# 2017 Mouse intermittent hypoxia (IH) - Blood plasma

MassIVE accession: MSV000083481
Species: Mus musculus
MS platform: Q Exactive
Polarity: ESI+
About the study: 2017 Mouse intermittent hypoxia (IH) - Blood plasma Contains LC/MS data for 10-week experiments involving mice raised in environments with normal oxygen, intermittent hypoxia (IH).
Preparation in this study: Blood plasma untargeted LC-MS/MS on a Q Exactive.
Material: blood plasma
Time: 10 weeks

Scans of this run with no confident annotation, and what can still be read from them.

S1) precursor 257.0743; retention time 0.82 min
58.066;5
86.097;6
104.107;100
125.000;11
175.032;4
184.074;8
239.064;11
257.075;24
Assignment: Ranked ion formulas (unconfirmed): C8H14N2NaO6+ (74% of fragment height). Precursor loses H2O to 239.064. By mass alone: 58.066 C3H8N+.

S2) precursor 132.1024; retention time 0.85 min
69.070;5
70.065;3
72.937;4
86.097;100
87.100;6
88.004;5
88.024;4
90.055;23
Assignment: Tentatively Leucine, CC(C)CC(N)C(=O)O or a related isomer (C6H13NO2, [M+H]+). Confidence 0.54.
Peak assignments: 69.070: C5H9+ (loss of CH5NO2); 86.097: C5H12N+ (loss of CH2O2); 90.055: C3H8NO2+ (loss of C3H6)
Chance of each structure for C6H13NO2 [M+H]+: Leucine, CC(C)CC(N)C(=O)O, p=0.54; Isoleucine, CCC(C)C(N)C(=O)O, p=0.06; not listed, p=0.40

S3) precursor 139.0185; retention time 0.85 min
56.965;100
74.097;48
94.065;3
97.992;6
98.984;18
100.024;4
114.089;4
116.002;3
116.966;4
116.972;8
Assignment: Reads as inorganic or metal-containing ion. This scan alone may not settle the call. Confidence 0.78.

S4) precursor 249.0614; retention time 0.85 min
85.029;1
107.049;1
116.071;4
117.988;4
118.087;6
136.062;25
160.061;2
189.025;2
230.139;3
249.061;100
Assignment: By mass alone: 85.029 C4H5O2+.

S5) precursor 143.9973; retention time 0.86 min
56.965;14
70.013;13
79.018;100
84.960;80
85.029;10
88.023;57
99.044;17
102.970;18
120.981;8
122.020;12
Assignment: By mass alone: 79.018 C5H3O+.

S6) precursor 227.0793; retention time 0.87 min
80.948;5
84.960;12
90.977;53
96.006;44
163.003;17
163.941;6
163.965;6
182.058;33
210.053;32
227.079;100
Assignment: The ion is C11H12N2NaO2+. Likely class: Indoles and derivatives. Confidence 0.99.
Peak assignments: 96.006: C2H3NNaO2+ (loss of C9H9N); 182.058: C10H9NNaO+ (loss of CH3NO); 210.053: C11H9NNaO2+ (loss of NH3); 227.079: precursor

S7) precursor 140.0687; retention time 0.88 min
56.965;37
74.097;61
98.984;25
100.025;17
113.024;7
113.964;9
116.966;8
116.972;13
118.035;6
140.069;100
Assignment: Tentative composition C5H11NNaO2+. This ion alone may not settle the call. Some main peaks are unassigned, so the spectrum may be mixed.

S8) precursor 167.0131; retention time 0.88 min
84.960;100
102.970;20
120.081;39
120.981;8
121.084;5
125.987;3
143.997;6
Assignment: Reads as calcium adduct ion (CaC5H7N2O2+). Confidence 0.86.

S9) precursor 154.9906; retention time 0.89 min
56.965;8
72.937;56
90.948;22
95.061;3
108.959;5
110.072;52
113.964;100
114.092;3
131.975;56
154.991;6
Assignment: Reads as inorganic or metal-containing ion. Confidence 0.80.

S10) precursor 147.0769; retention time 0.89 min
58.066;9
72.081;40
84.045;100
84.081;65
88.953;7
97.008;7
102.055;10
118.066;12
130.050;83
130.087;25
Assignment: Likely Glutamine, NC(=O)CCC(N)C(=O)O (C5H10N2O3, [M+H]+). Confidence 0.86.
Peak assignments: 58.066: C3H8N+ (loss of C2H3NO3); 72.081: C4H10N+ (loss of CHNO3); 84.045: C4H6NO+ (loss of CH5NO2); 102.055: C4H8NO2+ (loss of CH3NO); 130.050: C5H8NO3+ (loss of NH3)
Chance of each structure for C5H10N2O3 [M+H]+: Glutamine, NC(=O)CCC(N)C(=O)O, p=0.86; not listed, p=0.14

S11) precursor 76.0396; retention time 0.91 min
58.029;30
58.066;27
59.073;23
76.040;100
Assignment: Likely Glycine, NCC(=O)O (C2H5NO2, [M+H]+).

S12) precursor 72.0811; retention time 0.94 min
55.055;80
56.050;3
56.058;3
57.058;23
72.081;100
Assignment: Tentative composition C4H10N+. May be an in-source fragment. Confidence 0.87.
Peak assignments: 55.055: C4H7+ (loss of NH3); 72.081: precursor

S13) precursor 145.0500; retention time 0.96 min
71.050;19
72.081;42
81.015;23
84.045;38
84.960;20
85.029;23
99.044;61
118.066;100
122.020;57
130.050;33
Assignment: Precursor loses CH2O2 to 99.044, C2H4O2 to 85.029, C2H2O3 to 71.050. By mass alone: 85.029 C4H5O2+, 84.045 C4H6NO+, 71.050 C4H7O+.

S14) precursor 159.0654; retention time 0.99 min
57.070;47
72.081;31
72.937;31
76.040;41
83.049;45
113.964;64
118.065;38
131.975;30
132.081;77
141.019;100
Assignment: The ion is C7H11O4+. May be an in-source fragment. Some main peaks are unassigned, so the spectrum may be mixed.

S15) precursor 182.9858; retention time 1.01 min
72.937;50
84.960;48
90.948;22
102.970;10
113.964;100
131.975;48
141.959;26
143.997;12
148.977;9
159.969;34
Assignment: Reads as inorganic or metal-containing ion. Confidence 0.80.
